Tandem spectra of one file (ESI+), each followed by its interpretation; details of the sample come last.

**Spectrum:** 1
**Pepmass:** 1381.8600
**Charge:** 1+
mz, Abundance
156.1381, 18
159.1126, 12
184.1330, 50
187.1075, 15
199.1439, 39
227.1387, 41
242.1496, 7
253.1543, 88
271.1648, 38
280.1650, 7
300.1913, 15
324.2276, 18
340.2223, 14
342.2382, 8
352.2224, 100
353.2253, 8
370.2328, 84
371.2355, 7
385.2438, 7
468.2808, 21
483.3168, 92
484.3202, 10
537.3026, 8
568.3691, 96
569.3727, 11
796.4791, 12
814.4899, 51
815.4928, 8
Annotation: By mass alone: 159.1126 C7H15N2O2+, 156.1381 C9H18NO+. RT 453 s.

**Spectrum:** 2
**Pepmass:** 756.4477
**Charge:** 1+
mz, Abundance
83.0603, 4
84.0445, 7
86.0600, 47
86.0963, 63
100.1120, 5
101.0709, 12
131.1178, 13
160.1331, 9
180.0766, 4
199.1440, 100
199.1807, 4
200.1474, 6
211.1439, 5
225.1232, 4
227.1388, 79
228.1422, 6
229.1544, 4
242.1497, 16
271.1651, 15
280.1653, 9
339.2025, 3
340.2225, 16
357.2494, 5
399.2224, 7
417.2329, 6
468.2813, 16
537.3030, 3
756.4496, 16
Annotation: By mass alone: 160.1331 C8H18NO2+, 131.1178 C6H15N2O+, 101.0709 C4H9N2O+, 100.1120 C6H14N+, 86.0963 C5H12N+, 86.0600 C4H8NO+, 84.0445 C4H6NO+. Often a marker: 86.0963 (leucine or isoleucine immonium); isomers are possible. RT 454 s.

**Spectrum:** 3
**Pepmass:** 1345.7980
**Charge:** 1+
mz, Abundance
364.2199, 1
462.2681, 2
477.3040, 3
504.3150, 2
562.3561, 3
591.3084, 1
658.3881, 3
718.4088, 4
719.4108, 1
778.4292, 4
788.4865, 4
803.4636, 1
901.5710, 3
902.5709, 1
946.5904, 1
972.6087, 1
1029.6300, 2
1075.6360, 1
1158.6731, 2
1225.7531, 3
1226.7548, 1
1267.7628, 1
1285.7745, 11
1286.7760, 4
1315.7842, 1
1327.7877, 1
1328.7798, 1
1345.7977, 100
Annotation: Mass differences fit H2O to 1327.7877, C2H4O2 to 1285.7745. RT 454 s.

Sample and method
Species: Alternaria
MS platform: Q Exactive
Preparation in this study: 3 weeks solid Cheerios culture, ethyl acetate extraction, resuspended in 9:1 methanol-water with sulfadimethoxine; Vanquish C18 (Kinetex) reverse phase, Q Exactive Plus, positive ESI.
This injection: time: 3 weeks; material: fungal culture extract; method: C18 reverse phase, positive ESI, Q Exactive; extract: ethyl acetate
Dataset: Chemical and Genetic Fungal Diversity
Tags: LCMS, ALTERNARIA
Accession: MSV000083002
